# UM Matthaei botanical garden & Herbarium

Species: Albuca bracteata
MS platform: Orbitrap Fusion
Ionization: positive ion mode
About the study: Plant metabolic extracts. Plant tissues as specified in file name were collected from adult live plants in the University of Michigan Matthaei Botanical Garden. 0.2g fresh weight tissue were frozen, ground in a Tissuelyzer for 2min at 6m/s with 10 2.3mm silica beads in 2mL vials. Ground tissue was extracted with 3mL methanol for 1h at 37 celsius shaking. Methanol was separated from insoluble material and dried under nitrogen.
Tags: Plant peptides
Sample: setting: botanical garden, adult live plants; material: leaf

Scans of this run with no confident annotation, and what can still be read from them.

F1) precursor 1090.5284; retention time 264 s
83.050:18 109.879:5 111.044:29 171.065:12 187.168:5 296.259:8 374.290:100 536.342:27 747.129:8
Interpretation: By mass alone: 111.044 C6H7O2+, 83.050 C5H7O+. Formula: undetermined. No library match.

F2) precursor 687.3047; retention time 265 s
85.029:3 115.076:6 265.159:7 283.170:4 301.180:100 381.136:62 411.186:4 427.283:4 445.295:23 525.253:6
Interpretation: By mass alone: 115.076 C6H11O2+. Formula candidates: C33H51O13S+, score 0.44. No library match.

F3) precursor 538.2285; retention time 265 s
137.060:100[C8H9O2+] 161.060:27[C10H9O2+] 175.075:37[C11H11O2+] 193.085:8[C11H13O3+] 251.107:8[C17H15O2+] 279.101:19[C18H15O3+] 311.127:49[C19H19O4+] 323.128:18 329.139:8[C19H21O5+] 341.138:14[C20H21O5+]
Interpretation: Tentatively COc1cc(C2Oc3c(OC)cc(C=CCO)cc3C2COC2OC(CO)C(O)C(O)C2O)ccc1O or a related isomer (C26H32O11, [M+NH4]+). Class: 2-arylbenzofuran flavonoids. (p = 0.51).
Chance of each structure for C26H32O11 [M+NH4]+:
  Dehydrodiconiferyl alcohol 4-O-beta-D-glucopyranoside, COc1cc(C2Oc3c(OC)cc(C=CCO)cc3C2CO)ccc1OC1OC(CO)C(O)C(O)C1O 0.30
  COc1cc(C2Oc3c(OC)cc(C=CCO)cc3C2COC2OC(CO)C(O)C(O)C2O)ccc1O 0.05
  COc1cc(C2Oc3c(OC)cc(C=CCOC4OC(CO)C(O)C(O)C4O)cc3C2CO)ccc1O 0.05
  not listed 0.60

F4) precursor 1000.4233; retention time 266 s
181.049:38[C9H9O4+] 298.201:5[C16H28NO4+] 316.212:17[C16H30NO5+] 325.091:4[C15H17O8+] 334.222:100[C16H32NO6+] 343.102:5[C15H19O9+] 496.275:21 1000.422:24[C56H62N3O14+ (precursor)]
Interpretation: C56H62N3O14+; most likely C28H29NO7 as [2M+NH4]+. No structure assigned. This ion alone may not settle the call. (p = 0.72)

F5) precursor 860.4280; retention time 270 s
85.029:10[C4H5O2+] 191.070:100[C11H11O3+] 278.211:25[C17H28NO2+] 290.211:17[C18H28NO2+] 308.222:26[C18H30NO3+] 326.233:11[C18H32NO4+] 344.243:23[C18H34NO5+] 696.357:12[C35H54NO13+] 842.412:22 860.427:7[C41H66NO18+ (precursor)]
Interpretation: Ion formula probably C41H66NO18+. (p = 0.51)

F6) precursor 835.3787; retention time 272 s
85.029:73[C4H5O2+] 97.029:24[C5H5O2+] 127.039:36[C6H7O3+] 145.050:51[C6H9O4+] 167.107:35[C10H15O2+] 251.179:24[C19H23+] 269.190:83[C19H25O+] 287.200:100[C19H27O2+] 367.157:45[C19H27O5S+] 431.315:97[C27H43O4+]
Interpretation: C39H63O17S+; most likely C39H62O17S as [M+H]+. No structure assigned. (p = 0.83)

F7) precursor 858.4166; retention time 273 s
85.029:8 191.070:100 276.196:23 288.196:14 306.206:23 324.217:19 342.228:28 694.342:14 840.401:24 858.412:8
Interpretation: By mass alone: 85.029 C4H5O2+. Formula: undetermined. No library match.

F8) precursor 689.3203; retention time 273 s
85.029:10[C4H5O2+] 249.163:20[C19H21+] 267.174:100[C19H23O+] 269.190:7[C19H25O+] 285.185:83[C19H25O2+] 365.142:33[C19H25O5S+] 411.288:7[C27H39O3+] 447.311:23[C27H43O5+] 527.266:7[C27H43O8S+] 609.361:13[C33H53O10+]
Interpretation: C33H53O13S+; most likely C33H52O13S as [M+H]+. No structure assigned. (p = 0.85)

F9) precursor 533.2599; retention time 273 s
107.086:7[C8H11+] 133.101:100[C10H13+] 135.081:8[C9H11O+] 137.096:38[C9H13O+] 145.050:3 149.133:12[C11H17+] 163.148:3 173.133:6[C13H17+] 191.143:78[C13H19O+] 209.154:31[C13H21O2+]
Interpretation: Tentatively CC1=CC(=O)CC(C)(C)C1C=CC(C)OC1OC(CO)C(O)C(O)C1OC1OC(CO)C(O)C(O)C1O or a related isomer (C25H40O12, [M+H]+). Class: Fatty Acyls. (p = 0.51).
Chance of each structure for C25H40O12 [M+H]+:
  CC1=CC(=O)CC(C)(C)C1C=CC(C)OC1OC(CO)C(O)C(O)C1OC1OC(CO)C(O)C(O)C1O 0.12
  CC1=CC(=O)CC(C)(C)C1C=CC(C)OC1OC(COC2OC(CO)C(O)C(O)C2O)C(O)C(O)C1O 0.11
  not listed 0.77

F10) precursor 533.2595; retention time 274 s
85.029:5[C4H5O2+] 107.086:6[C8H11+] 109.065:3 133.101:100[C10H13+] 135.080:7[C9H11O+] 137.096:36[C9H13O+] 149.133:8[C11H17+] 173.133:5[C13H17+] 191.143:83[C13H19O+] 209.154:31[C13H21O2+]
Interpretation: Tentatively CC1=CC(=O)CC(C)(C)C1C=CC(C)OC1OC(CO)C(O)C(O)C1OC1OC(CO)C(O)C(O)C1O or a related isomer (C25H40O12, [M+H]+). (p = 0.51).
Chance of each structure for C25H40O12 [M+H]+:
  CC1=CC(=O)CC(C)(C)C1C=CC(C)OC1OC(CO)C(O)C(O)C1OC1OC(CO)C(O)C(O)C1O 0.12
  CC1=CC(=O)CC(C)(C)C1C=CC(C)OC1OC(COC2OC(CO)C(O)C(O)C2O)C(O)C(O)C1O 0.11
  not listed 0.77

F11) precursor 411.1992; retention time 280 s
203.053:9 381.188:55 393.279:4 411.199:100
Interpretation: Precursor loses CH2O to 381.188. Formula candidates: C19H32NaO8+, score 0.46; C25H31O3S+, score 0.34. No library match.

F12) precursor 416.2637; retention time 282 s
107.086:3 133.101:98[C10H13+] 135.080:3 137.096:36[C9H13O+] 149.133:10[C11H17+] 173.132:5[C13H17+] 191.143:100[C13H19O+] 209.154:37[C13H21O2+]
Interpretation: C21H38NO7+; most likely C21H34O7 as [M+NH4]+. No structure assigned. (p = 0.74)

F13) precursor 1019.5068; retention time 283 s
71.050:16[C4H7O+] 85.029:49[C4H5O2+] 97.029:22[C5H5O2+] 129.055:22[C6H9O3+] 251.180:32[C19H23+] 269.190:100[C19H25O+] 287.200:77[C19H27O2+] 411.288:22[C27H39O3+] 429.299:32[C27H41O4+] 447.311:53[C27H43O5+]
Interpretation: C49H79O22+; most likely C49H78O22 as [M+H]+. No structure assigned. (p = 0.78)

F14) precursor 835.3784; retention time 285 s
85.029:42[C4H5O2+] 97.029:13[C5H5O2+] 127.039:20[C6H7O3+] 145.049:31[C6H9O4+] 251.179:20[C19H23+] 269.190:58[C19H25O+] 287.200:87[C19H27O2+] 367.157:40[C19H27O5S+] 431.316:100[C27H43O4+] 511.274:16
Interpretation: C39H63O17S+; most likely C39H62O17S as [M+H]+. No structure assigned. (p = 0.83)

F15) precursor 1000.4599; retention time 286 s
132.065:4[C5H10NO3+] 195.065:46[C10H11O4+] 284.222:5[C16H30NO3+] 302.233:18[C16H32NO4+] 320.243:100[C16H34NO5+] 339.107:6[C16H19O8+] 464.286:5[C22H42NO9+] 482.295:23[C22H44NO10+] 982.436:4 1000.464:26[C50H70N3O18+ (precursor)]
Interpretation: Ion formula probably C50H70N3O18+. This ion alone may not settle the call. (p = 0.61)

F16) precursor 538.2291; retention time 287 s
137.060:52[C8H9O2+] 161.060:21[C10H9O2+] 175.075:20[C11H11O2+] 187.076:12[C12H11O2+] 197.117:8[C11H17O3+] 247.078:6 251.106:20[C17H15O2+] 279.101:47[C18H15O3+] 311.128:100[C19H19O4+] 323.128:8
Interpretation: Tentatively Dehydrodiconiferyl alcohol 4-O-beta-D-glucopyranoside, COc1cc(C2Oc3c(OC)cc(C=CCO)cc3C2CO)ccc1OC1OC(CO)C(O)C(O)C1O or a related isomer (C26H32O11, [M+NH4]+). (p = 0.64).
Chance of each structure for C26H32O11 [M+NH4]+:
  Dehydrodiconiferyl alcohol 4-O-beta-D-glucopyranoside, COc1cc(C2Oc3c(OC)cc(C=CCO)cc3C2CO)ccc1OC1OC(CO)C(O)C(O)C1O 0.64
  COc1cc(C2Oc3c(OC)cc(C=CCOC4OC(CO)C(O)C(O)C4O)cc3C2CO)ccc1O 0.22
  not listed 0.14

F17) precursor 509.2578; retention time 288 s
113.060:7[C6H9O2+] 139.075:11[C8H11O2+] 149.133:4[C11H17+] 241.195:5[C18H25+] 251.179:22[C19H23+] 269.190:35[C19H25O+] 287.201:62[C19H27O2+] 367.157:10[C19H27O5S+] 411.289:7[C27H39O3+] 429.300:100[C27H41O4+]
Interpretation: C27H41O7S+; most likely C27H40O7S as [M+H]+. No structure assigned. (p = 0.72).
Chance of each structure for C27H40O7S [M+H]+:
  C=C1CCC2(OC1)OC1CC3C4CC=C5CC(O)CC(OS(=O)(=O)O)C5(C)C4CCC3(C)C1C2C (in silico) 0.09
  C=C1CCC2(OC1)OC1CC3C4CC=C5CC(OS(=O)(=O)O)CC(O)C5(C)C4CCC3(C)C1C2C (in silico) 0.04
  not listed 0.87

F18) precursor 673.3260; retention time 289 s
69.071:10[C5H9+] 85.029:15[C4H5O2+] 115.076:20[C6H11O2+] 167.107:12[C10H15O2+] 251.179:30[C19H23+] 269.190:75[C19H25O+] 287.200:100[C19H27O2+] 367.157:42[C19H27O5S+] 431.316:62[C27H43O4+] 593.368:15[C33H53O9+]
Interpretation: C33H53O12S+; most likely C33H52O12S as [M+H]+. No structure assigned. (p = 0.84)

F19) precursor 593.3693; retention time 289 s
85.029:9[C4H5O2+] 115.076:13[C6H11O2+] 139.075:17[C8H11O2+] 149.133:6[C11H17+] 167.107:7[C10H15O2+] 241.195:7[C18H25+] 251.179:20[C19H23+] 269.190:40[C19H25O+] 287.200:100[C19H27O2+] 431.316:28[C27H43O4+]
Interpretation: C33H53O9+; most likely C33H52O9 as [M+H]+. No structure assigned. (p = 0.74)

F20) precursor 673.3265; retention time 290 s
85.029:13[C4H5O2+] 115.076:19[C6H11O2+] 167.106:11[C10H15O2+] 251.179:27[C19H23+] 269.190:76[C19H25O+] 281.226:11[C21H29+] 287.200:100[C19H27O2+] 367.157:45[C19H27O5S+] 431.315:63[C27H43O4+] 593.368:19[C33H53O9+]
Interpretation: C33H53O12S+; most likely C33H52O12S as [M+H]+. No structure assigned. (p = 0.84)

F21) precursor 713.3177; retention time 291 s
597.340:53 615.350:100[C33H52NaO9+] 633.360:38[C33H54NaO10+]
Interpretation: C33H54NaO13S+; most likely C33H54O13S as [M+Na]+. No structure assigned. (p = 0.77)

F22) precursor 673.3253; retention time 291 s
85.029:14[C4H5O2+] 115.076:17[C6H11O2+] 167.107:12[C10H15O2+] 251.179:30[C19H23+] 269.190:70[C19H25O+] 281.226:10[C21H29+] 287.200:100[C19H27O2+] 367.157:41[C19H27O5S+] 431.316:58[C27H43O4+] 593.369:12[C33H53O9+]
Interpretation: C33H53O12S+; most likely C33H52O12S as [M+H]+. No structure assigned. (p = 0.84)

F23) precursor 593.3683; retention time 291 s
85.029:7[C4H5O2+] 115.076:13[C6H11O2+] 139.075:18[C8H11O2+] 167.106:8[C10H15O2+] 241.195:6[C18H25+] 251.179:22[C19H23+] 269.190:40[C19H25O+] 287.201:100[C19H27O2+] 431.316:33[C27H43O4+] 593.370:7[C33H53O9+ (precursor)]
Interpretation: C33H53O9+; most likely C33H52O9 as [M+H]+. No structure assigned. Class: Steroids and steroid derivatives. (p = 0.74)

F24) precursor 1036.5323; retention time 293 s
85.029:6[C4H5O2+] 129.055:5[C6H9O3+] 229.158:6[C16H21O+] 393.278:5[C27H37O2+] 411.290:17[C27H39O3+] 429.300:100[C27H41O4+] 561.343:14 693.385:8[C37H57O12+] 707.400:19[C38H59O12+] 839.442:97[C43H67O16+]
Interpretation: Tentatively C=C(CCC1(O)OC2CC3C4CC=C5CC(O)CC(OC6OCC(O)C(OC7OCC(O)C(O)C7O)C6OC6OC(C)C(O)C(O)C6O)C5(C)C4CCC3(C)C2C1C)COC1OC(CO)C(O)C(O)C1O or a related isomer (C49H78O22, [M+NH4]+). (p = 0.51)

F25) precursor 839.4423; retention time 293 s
71.050:45[C4H7O+] 85.029:100[C4H5O2+] 97.029:25[C5H5O2+] 129.055:69[C6H9O3+] 251.178:50 269.190:91[C19H25O+] 287.201:38[C19H27O2+] 411.290:39[C27H39O3+] 429.299:26[C27H41O4+] 839.443:76[C43H67O16+ (precursor)]
Interpretation: C43H67O16+; most likely C43H66O16 as [M+H]+. No structure assigned. (p = 0.79)

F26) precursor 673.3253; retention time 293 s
85.029:14[C4H5O2+] 115.076:17[C6H11O2+] 167.107:12[C10H15O2+] 251.179:27[C19H23+] 269.190:74[C19H25O+] 287.201:100[C19H27O2+] 299.236:9[C21H31O+] 367.157:43[C19H27O5S+] 431.316:61[C27H43O4+] 593.370:14[C33H53O9+]
Interpretation: C33H53O12S+; most likely C33H52O12S as [M+H]+. No structure assigned. (p = 0.84)

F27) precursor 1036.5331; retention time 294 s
85.029:7[C4H5O2+] 129.055:5[C6H9O3+] 229.159:6[C16H21O+] 393.279:5[C27H37O2+] 411.289:17[C27H39O3+] 429.300:100[C27H41O4+] 561.342:17 693.383:10[C37H57O12+] 707.400:21[C38H59O12+] 839.442:87[C43H67O16+]
Interpretation: Tentatively C=C(CCC1(O)OC2CC3C4CC=C5CC(O)CC(OC6OCC(O)C(OC7OCC(O)C(O)C7O)C6OC6OC(C)C(O)C(O)C6O)C5(C)C4CCC3(C)C2C1C)COC1OC(CO)C(O)C(O)C1O or a related isomer (C49H78O22, [M+NH4]+). (p = 0.51)

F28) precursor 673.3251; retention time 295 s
69.071:11[C5H9+] 85.029:13[C4H5O2+] 115.076:20[C6H11O2+] 167.107:12[C10H15O2+] 251.180:27[C19H23+] 269.190:80[C19H25O+] 287.201:100[C19H27O2+] 367.157:44[C19H27O5S+] 431.316:66[C27H43O4+] 593.369:18[C33H53O9+]
Interpretation: C33H53O12S+; most likely C33H52O12S as [M+H]+. No structure assigned. (p = 0.84)

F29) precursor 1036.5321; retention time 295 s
85.029:7[C4H5O2+] 181.122:5[C11H17O2+] 229.159:5[C16H21O+] 393.278:5[C27H37O2+] 411.289:17[C27H39O3+] 429.300:100[C27H41O4+] 561.343:16 693.383:11[C37H57O12+] 707.400:21[C38H59O12+] 839.442:95[C43H67O16+]
Interpretation: Tentatively C=C(CCC1(O)OC2CC3C4CC=C5CC(O)CC(OC6OCC(O)C(OC7OCC(O)C(O)C7O)C6OC6OC(C)C(O)C(O)C6O)C5(C)C4CCC3(C)C2C1C)COC1OC(CO)C(O)C(O)C1O or a related isomer (C49H78O22, [M+NH4]+). Class: Steroids and steroid derivatives. (p = 0.51)

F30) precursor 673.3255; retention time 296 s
69.071:10[C5H9+] 85.029:17[C4H5O2+] 115.076:19[C6H11O2+] 167.106:14[C10H15O2+] 251.180:29[C19H23+] 269.190:68[C19H25O+] 287.200:100[C19H27O2+] 367.157:41[C19H27O5S+] 431.315:66[C27H43O4+] 593.367:15[C33H53O9+]
Interpretation: C33H53O12S+; most likely C33H52O12S as [M+H]+. No structure assigned. (p = 0.84)

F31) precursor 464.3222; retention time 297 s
73.029:6[C3H5O2+] 314.269:30[C18H36NO3+] 332.279:100[C18H38NO4+] 464.322:36[C23H46NO8+ (precursor)]
Interpretation: C23H46NO8+; most likely C23H45NO8 as [M+H]+. No structure assigned. (p = 0.90)

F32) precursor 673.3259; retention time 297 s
85.029:15[C4H5O2+] 115.076:22[C6H11O2+] 167.106:12[C10H15O2+] 251.180:29[C19H23+] 269.190:77[C19H25O+] 287.200:100[C19H27O2+] 367.157:38[C19H27O5S+] 431.315:54[C27H43O4+] 511.272:11[C27H43O7S+] 593.367:18[C33H53O9+]
Interpretation: C33H53O12S+; most likely C33H52O12S as [M+H]+. No structure assigned. (p = 0.84)

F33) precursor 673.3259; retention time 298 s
85.029:18[C4H5O2+] 115.076:27[C6H11O2+] 167.106:14[C10H15O2+] 251.179:27[C19H23+] 269.190:77[C19H25O+] 287.200:100[C19H27O2+] 299.237:15[C21H31O+] 367.157:46[C19H27O5S+] 431.315:70[C27H43O4+] 593.366:19[C33H53O9+]
Interpretation: C33H53O12S+; most likely C33H52O12S as [M+H]+. No structure assigned. (p = 0.84)

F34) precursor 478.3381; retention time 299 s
68.986:5 108.067:5 122.071:5 280.263:8[C18H34NO+] 298.274:11[C18H36NO2+] 302.075:6 316.286:38[C18H38NO3+] 328.284:13[C19H38NO3+] 346.295:49[C19H40NO4+] 478.339:100[C24H48NO8+ (precursor)]
Interpretation: Likely the lipid HexCer 18:0;O2 (C24H47NO8, [M+H]+). (p = 0.74)
